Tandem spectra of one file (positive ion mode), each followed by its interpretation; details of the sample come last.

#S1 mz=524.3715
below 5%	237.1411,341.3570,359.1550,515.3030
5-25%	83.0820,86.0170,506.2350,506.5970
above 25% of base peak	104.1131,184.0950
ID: Ion formula probably C26H55NO7P+. This scan alone may not settle the call. Retention time: 44.2 min.

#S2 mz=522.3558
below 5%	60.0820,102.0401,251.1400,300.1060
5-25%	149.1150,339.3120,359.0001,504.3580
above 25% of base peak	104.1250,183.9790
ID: Ion formula probably C26H53NO7P+. Retention time: 44.2 min.

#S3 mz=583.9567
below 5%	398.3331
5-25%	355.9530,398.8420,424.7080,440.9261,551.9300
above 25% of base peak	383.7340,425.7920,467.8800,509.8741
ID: Likely inorganic or metal-containing ion. Retention time: 44.2 min.

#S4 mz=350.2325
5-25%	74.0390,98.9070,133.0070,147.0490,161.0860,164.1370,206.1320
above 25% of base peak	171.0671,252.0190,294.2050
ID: Ion formula C20H32NO4+; adduct and structure open. Retention time: 44.2 min.

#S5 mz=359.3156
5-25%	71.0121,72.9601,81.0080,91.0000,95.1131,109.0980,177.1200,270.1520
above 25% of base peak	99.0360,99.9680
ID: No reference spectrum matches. No formula scored well. Retention time: 44.2 min.

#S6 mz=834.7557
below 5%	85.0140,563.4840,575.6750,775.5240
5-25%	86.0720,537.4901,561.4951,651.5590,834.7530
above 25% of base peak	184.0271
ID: Ion formula probably C52H100NO6+. This scan alone may not settle the call. Some main peaks are unassigned, so the spectrum may be mixed. Retention time: 44.2 min.

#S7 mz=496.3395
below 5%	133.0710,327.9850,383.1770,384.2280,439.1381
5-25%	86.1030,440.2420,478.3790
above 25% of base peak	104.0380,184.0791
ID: Ion formula probably C24H51NO7P+. This scan alone may not settle the call. Some main peaks are unassigned, so the spectrum may be mixed. Retention time: 44.2 min.

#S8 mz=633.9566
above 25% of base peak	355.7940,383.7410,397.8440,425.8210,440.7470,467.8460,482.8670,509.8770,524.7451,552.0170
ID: Likely inorganic or metal-containing ion. Retention time: 44.2 min.

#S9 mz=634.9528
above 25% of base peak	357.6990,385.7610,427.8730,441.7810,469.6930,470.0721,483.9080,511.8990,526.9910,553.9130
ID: Likely inorganic or metal-containing ion. Retention time: 44.2 min.

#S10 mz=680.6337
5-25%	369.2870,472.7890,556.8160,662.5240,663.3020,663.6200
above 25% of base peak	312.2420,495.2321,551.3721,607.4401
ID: Ion formula probably C46H82NO2+. This scan alone may not settle the call. Retention time: 44.2 min.

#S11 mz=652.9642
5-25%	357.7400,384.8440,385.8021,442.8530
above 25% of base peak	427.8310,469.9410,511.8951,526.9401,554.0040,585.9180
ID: Likely inorganic or metal-containing ion. Retention time: 44.2 min.

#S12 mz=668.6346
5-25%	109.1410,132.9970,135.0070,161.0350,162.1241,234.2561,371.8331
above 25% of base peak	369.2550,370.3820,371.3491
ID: Ion formula probably C45H82NO2+. This scan alone may not settle the call. Some main peaks are unassigned, so the spectrum may be mixed. Retention time: 44.2 min.

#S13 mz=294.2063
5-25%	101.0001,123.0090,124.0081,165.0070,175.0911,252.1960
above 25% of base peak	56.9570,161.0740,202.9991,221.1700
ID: Ion formula probably C17H28NO3+. Some main peaks are unassigned, so the spectrum may be mixed. Retention time: 44.2 min.

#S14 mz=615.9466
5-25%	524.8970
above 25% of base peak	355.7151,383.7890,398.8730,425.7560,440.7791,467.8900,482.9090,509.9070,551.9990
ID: Likely inorganic or metal-containing ion. Retention time: 44.2 min.

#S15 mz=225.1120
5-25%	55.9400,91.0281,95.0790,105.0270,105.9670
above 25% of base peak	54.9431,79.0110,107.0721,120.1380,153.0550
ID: Ion formula C12H17O4+; adduct and structure open. This scan alone may not settle the call. Some main peaks are unassigned, so the spectrum may be mixed. Retention time: 44.2 min.

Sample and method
Species: Homo sapiens
Acquired on: Orbitrap Eclipse
Method: MS/MS in quadrupole linear ion trap
Material: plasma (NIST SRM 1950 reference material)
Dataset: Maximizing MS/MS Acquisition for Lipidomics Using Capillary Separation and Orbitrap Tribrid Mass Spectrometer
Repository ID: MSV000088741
